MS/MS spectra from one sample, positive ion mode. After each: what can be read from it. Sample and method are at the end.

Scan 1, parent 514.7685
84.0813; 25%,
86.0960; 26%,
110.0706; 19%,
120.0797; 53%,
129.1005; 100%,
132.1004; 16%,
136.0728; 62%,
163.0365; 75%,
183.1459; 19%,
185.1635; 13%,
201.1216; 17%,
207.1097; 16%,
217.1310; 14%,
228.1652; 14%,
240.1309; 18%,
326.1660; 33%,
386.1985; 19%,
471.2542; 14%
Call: Low-mass fragments fit 110.0706 C5H8N3+, 86.0960 C5H12N+, 84.0813 C5H10N+. Commonly read as 110.0706 (histidine immonium), 86.0960 (leucine or isoleucine immonium), 84.0813 (lysine or pipecolate immonium), though other structures fit. tR 216 s.

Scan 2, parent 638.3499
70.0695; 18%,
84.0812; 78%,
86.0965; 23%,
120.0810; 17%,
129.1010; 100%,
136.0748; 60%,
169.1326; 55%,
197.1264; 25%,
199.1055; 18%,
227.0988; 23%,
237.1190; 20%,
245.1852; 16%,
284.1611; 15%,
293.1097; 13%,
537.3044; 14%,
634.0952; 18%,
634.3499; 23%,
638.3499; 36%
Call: Low-mass fragments fit 86.0965 C5H12N+, 84.0812 C5H10N+. Commonly read as 86.0965 (leucine or isoleucine immonium), 84.0812 (lysine or pipecolate immonium), though other structures fit. tR 255 s.

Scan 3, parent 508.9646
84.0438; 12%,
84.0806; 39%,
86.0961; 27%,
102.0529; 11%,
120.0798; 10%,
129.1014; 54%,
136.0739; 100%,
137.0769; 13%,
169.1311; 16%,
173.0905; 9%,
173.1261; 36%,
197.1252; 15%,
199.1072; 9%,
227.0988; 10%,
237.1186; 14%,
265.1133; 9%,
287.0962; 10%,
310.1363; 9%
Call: Low-mass fragments fit 86.0961 C5H12N+, 84.0806 C5H10N+, 84.0438 C4H6NO+. Commonly read as 86.0961 (leucine or isoleucine immonium), 84.0806 (lysine or pipecolate immonium), though other structures fit. tR 250 s.

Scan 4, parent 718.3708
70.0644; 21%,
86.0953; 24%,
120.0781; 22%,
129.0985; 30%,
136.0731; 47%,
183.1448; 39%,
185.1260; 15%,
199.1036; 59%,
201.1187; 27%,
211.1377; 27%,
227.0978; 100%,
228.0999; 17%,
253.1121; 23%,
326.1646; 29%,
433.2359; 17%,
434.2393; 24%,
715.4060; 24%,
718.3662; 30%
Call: Low-mass fragments fit 70.0644 C4H8N+. Commonly read as 70.0644 (proline immonium), though other structures fit. tR 239 s.

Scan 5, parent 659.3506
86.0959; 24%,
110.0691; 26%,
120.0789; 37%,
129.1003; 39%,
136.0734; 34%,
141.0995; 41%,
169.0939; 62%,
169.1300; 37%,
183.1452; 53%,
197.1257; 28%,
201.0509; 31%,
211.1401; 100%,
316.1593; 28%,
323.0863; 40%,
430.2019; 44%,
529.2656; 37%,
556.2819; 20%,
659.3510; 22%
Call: Low-mass fragments fit 86.0959 C5H12N+. Commonly read as 86.0959 (leucine or isoleucine immonium), though other structures fit. tR 220 s.

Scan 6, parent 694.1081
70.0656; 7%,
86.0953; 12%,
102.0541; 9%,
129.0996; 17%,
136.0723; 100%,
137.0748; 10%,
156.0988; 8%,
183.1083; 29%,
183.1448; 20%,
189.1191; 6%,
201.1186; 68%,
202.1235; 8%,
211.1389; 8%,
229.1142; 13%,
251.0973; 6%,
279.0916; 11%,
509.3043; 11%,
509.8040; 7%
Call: Low-mass fragments fit 102.0541 C4H8NO2+, 86.0953 C5H12N+, 70.0656 C4H8N+. tR 238 s.

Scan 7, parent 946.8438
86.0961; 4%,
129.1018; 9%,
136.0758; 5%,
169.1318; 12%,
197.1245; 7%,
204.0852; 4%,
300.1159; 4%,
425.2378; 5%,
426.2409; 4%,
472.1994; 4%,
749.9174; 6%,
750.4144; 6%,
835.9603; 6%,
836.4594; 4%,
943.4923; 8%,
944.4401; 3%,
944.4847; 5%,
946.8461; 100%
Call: Low-mass fragments fit 86.0961 C5H12N+. Commonly read as 86.0961 (leucine or isoleucine immonium), though other structures fit. tR 256 s.

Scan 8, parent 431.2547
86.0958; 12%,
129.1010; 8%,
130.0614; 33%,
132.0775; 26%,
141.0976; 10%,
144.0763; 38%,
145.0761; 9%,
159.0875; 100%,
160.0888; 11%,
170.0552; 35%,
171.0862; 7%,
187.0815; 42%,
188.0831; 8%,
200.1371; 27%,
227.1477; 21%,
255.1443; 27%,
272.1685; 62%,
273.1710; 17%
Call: Low-mass fragments fit 170.0552 C6H8N3O3+, 145.0761 C9H9N2+, 144.0763 C5H10N3O2+, 86.0958 C5H12N+. tR 237 s.

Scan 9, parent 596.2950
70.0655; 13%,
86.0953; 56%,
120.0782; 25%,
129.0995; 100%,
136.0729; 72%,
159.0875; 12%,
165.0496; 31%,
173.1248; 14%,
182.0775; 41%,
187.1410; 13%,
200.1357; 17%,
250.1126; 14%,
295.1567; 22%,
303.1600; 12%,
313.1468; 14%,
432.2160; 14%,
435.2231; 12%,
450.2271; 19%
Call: Low-mass fragments fit 70.0655 C4H8N+. tR 221 s.

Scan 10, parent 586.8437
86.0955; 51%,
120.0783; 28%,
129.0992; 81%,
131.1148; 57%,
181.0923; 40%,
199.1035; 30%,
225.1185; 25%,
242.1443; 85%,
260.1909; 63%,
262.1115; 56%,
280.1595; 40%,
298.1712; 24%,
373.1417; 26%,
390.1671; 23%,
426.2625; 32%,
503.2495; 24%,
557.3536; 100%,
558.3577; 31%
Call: Low-mass fragments fit 86.0955 C5H12N+. Commonly read as 86.0955 (leucine or isoleucine immonium), though other structures fit. tR 240 s.

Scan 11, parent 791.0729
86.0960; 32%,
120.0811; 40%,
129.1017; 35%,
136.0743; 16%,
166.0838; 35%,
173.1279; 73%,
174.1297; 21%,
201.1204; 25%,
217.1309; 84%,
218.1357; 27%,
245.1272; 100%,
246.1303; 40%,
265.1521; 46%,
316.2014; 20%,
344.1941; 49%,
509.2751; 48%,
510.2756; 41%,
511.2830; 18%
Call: Low-mass fragments fit 86.0960 C5H12N+. Commonly read as 86.0960 (leucine or isoleucine immonium), though other structures fit. tR 261 s.

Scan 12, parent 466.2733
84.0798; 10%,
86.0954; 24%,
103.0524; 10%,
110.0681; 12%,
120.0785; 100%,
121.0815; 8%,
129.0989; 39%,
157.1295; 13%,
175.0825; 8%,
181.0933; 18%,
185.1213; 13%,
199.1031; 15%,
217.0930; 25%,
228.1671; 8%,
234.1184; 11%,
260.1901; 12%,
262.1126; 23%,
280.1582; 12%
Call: Low-mass fragments fit 86.0954 C5H12N+, 84.0798 C5H10N+. Commonly read as 86.0954 (leucine or isoleucine immonium), though other structures fit. tR 230 s.

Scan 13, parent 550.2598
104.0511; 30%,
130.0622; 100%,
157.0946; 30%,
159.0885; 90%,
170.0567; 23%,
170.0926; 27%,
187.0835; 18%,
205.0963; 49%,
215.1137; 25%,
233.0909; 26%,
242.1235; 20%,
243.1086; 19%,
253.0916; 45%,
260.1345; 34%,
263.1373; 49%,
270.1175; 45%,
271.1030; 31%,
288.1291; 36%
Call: No confident match or formula. tR 227 s.

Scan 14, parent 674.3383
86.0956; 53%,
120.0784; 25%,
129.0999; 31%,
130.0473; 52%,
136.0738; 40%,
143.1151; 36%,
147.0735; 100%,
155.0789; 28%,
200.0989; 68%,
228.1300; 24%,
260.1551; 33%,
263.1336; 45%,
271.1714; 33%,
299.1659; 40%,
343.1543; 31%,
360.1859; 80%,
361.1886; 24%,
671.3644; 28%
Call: Low-mass fragments fit 86.0956 C5H12N+. Commonly read as 86.0956 (leucine or isoleucine immonium), though other structures fit. tR 219 s.

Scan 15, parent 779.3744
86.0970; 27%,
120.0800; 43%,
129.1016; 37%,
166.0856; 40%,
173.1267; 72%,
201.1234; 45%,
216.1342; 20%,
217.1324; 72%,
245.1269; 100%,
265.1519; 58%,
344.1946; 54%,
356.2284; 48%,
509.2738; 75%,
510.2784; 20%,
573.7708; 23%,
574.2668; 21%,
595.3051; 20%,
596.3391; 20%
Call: Low-mass fragments fit 86.0970 C5H12N+. Commonly read as 86.0970 (leucine or isoleucine immonium), though other structures fit. tR 264 s.

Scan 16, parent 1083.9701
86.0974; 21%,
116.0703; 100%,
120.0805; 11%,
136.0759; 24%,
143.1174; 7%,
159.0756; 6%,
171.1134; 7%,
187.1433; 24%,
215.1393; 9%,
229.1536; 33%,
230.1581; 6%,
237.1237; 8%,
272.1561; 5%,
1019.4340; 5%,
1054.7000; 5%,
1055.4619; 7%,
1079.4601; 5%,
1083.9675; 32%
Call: Low-mass fragments fit 159.0756 C6H11N2O3+, 116.0703 C5H10NO2+, 86.0974 C5H12N+. Commonly read as 86.0974 (leucine or isoleucine immonium), though other structures fit. tR 280 s.

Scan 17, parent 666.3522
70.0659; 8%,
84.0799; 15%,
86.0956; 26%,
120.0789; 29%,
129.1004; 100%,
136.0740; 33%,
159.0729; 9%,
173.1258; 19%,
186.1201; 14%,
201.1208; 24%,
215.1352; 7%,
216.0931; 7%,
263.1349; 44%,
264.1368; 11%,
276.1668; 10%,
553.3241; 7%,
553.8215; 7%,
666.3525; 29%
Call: Low-mass fragments fit 86.0956 C5H12N+, 84.0799 C5H10N+, 70.0659 C4H8N+. Commonly read as 86.0956 (leucine or isoleucine immonium), 84.0799 (lysine or pipecolate immonium), though other structures fit. tR 226 s.

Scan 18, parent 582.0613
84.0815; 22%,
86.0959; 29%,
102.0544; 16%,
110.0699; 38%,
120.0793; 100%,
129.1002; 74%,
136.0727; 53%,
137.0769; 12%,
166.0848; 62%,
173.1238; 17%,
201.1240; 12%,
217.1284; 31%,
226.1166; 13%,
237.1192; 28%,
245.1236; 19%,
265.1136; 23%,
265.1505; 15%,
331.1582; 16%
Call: Low-mass fragments fit 102.0544 C4H8NO2+, 86.0959 C5H12N+, 84.0815 C5H10N+. Commonly read as 86.0959 (leucine or isoleucine immonium), 84.0815 (lysine or pipecolate immonium), though other structures fit. tR 248 s.

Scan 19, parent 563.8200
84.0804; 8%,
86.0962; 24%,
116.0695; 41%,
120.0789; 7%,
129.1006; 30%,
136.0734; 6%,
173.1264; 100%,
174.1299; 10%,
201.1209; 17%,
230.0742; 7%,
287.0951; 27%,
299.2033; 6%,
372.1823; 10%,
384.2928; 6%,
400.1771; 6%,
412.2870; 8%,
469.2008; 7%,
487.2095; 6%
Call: Low-mass fragments fit 116.0695 C5H10NO2+, 86.0962 C5H12N+, 84.0804 C5H10N+. Commonly read as 86.0962 (leucine or isoleucine immonium), though other structures fit. tR 217 s.

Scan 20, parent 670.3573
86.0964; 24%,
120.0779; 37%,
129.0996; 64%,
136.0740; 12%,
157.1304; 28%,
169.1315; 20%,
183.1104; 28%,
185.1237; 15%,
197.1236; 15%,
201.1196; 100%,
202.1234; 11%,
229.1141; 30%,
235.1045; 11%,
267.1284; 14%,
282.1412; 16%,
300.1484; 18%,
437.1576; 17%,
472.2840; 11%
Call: Low-mass fragments fit 86.0964 C5H12N+. Commonly read as 86.0964 (leucine or isoleucine immonium), though other structures fit. tR 225 s.

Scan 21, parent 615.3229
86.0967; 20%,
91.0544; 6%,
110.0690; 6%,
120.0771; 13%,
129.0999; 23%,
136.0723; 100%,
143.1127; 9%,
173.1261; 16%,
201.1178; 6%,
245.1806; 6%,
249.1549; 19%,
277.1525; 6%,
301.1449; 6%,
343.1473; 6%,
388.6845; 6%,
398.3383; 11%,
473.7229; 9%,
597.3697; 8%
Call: Low-mass fragments fit 91.0544 C7H7+, 86.0967 C5H12N+. Commonly read as 86.0967 (leucine or isoleucine immonium), though other structures fit. tR 242 s.

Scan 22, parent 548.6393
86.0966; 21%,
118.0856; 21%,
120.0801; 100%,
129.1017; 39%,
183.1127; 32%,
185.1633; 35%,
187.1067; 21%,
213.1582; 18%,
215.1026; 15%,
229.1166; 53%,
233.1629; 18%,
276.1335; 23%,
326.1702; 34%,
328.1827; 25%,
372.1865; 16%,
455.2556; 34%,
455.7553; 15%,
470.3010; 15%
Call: Low-mass fragments fit 118.0856 C5H12NO2+, 86.0966 C5H12N+. Commonly read as 86.0966 (leucine or isoleucine immonium), though other structures fit. tR 268 s.

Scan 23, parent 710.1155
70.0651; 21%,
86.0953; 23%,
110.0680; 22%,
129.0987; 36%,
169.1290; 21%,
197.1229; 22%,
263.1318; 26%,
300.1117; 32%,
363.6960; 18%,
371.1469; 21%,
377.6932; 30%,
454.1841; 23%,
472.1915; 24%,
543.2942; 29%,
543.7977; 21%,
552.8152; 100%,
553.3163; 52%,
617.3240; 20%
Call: Low-mass fragments fit 86.0953 C5H12N+, 70.0651 C4H8N+. Commonly read as 86.0953 (leucine or isoleucine immonium), 70.0651 (proline immonium), though other structures fit. tR 232 s.

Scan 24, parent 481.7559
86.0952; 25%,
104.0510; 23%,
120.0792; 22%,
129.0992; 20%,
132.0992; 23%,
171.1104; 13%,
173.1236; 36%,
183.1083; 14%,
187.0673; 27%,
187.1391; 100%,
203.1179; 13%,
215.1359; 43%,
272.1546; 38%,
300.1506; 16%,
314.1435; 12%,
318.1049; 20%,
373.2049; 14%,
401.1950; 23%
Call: Unknown. tR 239 s.

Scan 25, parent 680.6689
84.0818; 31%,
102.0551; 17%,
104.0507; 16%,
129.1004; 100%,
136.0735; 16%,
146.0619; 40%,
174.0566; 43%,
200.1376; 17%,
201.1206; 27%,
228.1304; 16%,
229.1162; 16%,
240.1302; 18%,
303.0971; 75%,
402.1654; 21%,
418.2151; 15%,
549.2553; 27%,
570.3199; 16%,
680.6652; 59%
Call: Low-mass fragments fit 102.0551 C4H8NO2+, 84.0818 C5H10N+. Commonly read as 84.0818 (lysine or pipecolate immonium), though other structures fit. tR 253 s.

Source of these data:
Organism: Solanum tuberosum
Mass spectrometer: maXis
Preparation in this study: C18 reversed-phase UHPLC on a Bruker maXis Impact, positive polarity, LC-MS and LC-MS/MS.
Method: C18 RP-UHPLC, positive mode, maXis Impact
Project: Food potato 2018
Keywords: Food, potato
